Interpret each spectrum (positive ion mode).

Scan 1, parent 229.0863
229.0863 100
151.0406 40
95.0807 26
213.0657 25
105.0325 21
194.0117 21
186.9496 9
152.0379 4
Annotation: Likely formula C14H12O3 ([M+H]+, ion C14H13O3+). It comes off at 8.2 min.

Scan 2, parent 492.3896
199.1690 100 C12H23O2+
171.1385 98 C10H19O2+
227.2006 21 C14H27O2+
492.3891 20 precursor
200.1740 14
199.2146 10
475.3684 8
172.1397 7
489.3519 6
318.7971 6
Annotation: Tentative composition C26H54NO7+. It comes off at 8.3 min.

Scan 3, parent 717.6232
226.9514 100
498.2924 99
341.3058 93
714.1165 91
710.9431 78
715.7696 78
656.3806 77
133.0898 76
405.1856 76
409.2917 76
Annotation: Tentative composition C42H85O8+. This ion alone may not settle the call. Some main peaks are unassigned, so the spectrum may be mixed. It comes off at 8.2 min.

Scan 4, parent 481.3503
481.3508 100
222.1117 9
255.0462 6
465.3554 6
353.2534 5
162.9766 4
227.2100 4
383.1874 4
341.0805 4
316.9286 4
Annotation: Tentative composition C26H50NaO6+. This ion alone may not settle the call. It comes off at 8.8 min.

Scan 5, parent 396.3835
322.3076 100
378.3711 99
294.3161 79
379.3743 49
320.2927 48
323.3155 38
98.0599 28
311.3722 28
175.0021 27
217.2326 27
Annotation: Tentative composition C25H50NO2+. Some main peaks are unassigned, so the spectrum may be mixed. It comes off at 8.7 min.

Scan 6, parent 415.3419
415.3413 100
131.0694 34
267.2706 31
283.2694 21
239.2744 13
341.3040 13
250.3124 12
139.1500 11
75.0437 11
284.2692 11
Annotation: Tentative composition C24H47O5+. It comes off at 7.8 min.

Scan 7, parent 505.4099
311.2930 100 C20H39O2+
312.2957 30
505.4105 13 precursor
439.3437 8 C26H47O5+ (C2H10O2 lost)
239.1519 5
88.0416 5
408.7791 5
291.3109 4
254.1106 4
471.7890 4
Annotation: Tentative composition C28H57O7+. It comes off at 8.6 min.
Possible structures for C28H56O7 [M+H]+ (probability): CCCCCCCCCCCCCCCCCC(=O)OCCOCCOCCOCCOCCO, p=19%; something else, p=81%

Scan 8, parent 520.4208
227.2011 100 C14H27O2+
171.1377 65 C10H19O2+
520.4174 20 precursor
172.1416 11
228.2057 9
486.3428 7
172.1754 5
227.2363 5 C15H31O+
359.2851 5
102.0606 4
Annotation: Tentative composition C28H58NO7+. It comes off at 8.8 min.

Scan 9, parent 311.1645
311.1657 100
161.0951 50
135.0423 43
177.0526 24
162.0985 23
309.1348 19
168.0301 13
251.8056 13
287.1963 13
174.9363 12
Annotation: [M+H]+ of C20H22O3; best candidate, uncertain: Avobenzone, COc1ccc(C(=O)CC(=O)c2ccc(C(C)(C)C)cc2)cc1. Some main peaks are unassigned, so the spectrum may be mixed. It comes off at 8.7 min.

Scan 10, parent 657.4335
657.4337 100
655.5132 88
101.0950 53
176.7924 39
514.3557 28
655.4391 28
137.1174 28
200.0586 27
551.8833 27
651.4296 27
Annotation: Tentative composition C34H66KO9+. This ion alone may not settle the call. Some main peaks are unassigned, so the spectrum may be mixed. It comes off at 9.1 min.

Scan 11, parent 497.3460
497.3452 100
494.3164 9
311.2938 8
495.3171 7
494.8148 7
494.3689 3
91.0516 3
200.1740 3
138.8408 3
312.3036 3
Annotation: Tentative composition C26H50NaO7+. This ion alone may not settle the call. It comes off at 8.3 min.

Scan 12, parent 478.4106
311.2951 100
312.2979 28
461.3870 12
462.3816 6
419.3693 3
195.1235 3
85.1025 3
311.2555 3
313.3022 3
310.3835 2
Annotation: Ion formula C26H56NO6+; adduct and structure open. Some main peaks are unassigned, so the spectrum may be mixed. It comes off at 8.6 min.

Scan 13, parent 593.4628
311.2950 100 C20H39O2+
312.2987 24
593.4627 13 precursor
133.0858 5
89.0584 3
177.1107 3
311.3409 3
313.3024 2
591.3789 2
549.4479 2
Annotation: Tentatively CCCCCCCCCCCCCCCCCC(=O)OCCOCCOCCOCCOCCOCCOCCO or a related isomer (C32H64O9, [M+H]+). It comes off at 8.5 min.
Possible structures for C32H64O9 [M+H]+ (probability): CCCCCCCCCCCCCCCCCC(=O)OCCOCCOCCOCCOCCOCCOCCO, p=67%; something else, p=33%

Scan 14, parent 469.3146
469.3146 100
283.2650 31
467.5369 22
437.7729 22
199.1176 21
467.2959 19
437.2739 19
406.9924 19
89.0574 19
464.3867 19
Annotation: Tentative composition C24H46NaO7+. This ion alone may not settle the call. Some main peaks are unassigned, so the spectrum may be mixed. It comes off at 7.7 min.

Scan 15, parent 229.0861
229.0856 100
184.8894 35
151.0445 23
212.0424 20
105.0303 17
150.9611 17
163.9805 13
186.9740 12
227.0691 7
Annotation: Tentative composition C14H13O3+. This scan alone may not settle the call. Some main peaks are unassigned, so the spectrum may be mixed. It comes off at 8.8 min.

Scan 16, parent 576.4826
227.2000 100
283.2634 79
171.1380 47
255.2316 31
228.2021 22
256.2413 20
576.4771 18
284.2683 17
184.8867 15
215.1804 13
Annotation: Candidate ion formulas, none certain: C32H66NO7+ (61% of fragment height); C39H62NO2+ (57% of fragment height). If right, neutral C32H62O7, [M+NH4]+. Under C32H66NO7+: fragment formulas: 283.2634 C18H35O2+, 255.2316 C16H31O2+, 227.2000 C14H27O2+, 215.1804 C16H23+, 171.1380 C10H19O2+. It comes off at 9.7 min.

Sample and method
Species named by the depositors: Homo sapiens
MS platform: maXis
Study design: Personal beauty products brought in by volunteers were analysed by LC-MS/MS to catalogue ingredients that later appear on skin. The products were sampled before the study (T0) and when volunteers returned to their normal routine (weeks 7-9). Each run is one product from one volunteer.
Run details: method: UPLC-Q-TOF maXis positive mode; material: personal beauty product
Dataset: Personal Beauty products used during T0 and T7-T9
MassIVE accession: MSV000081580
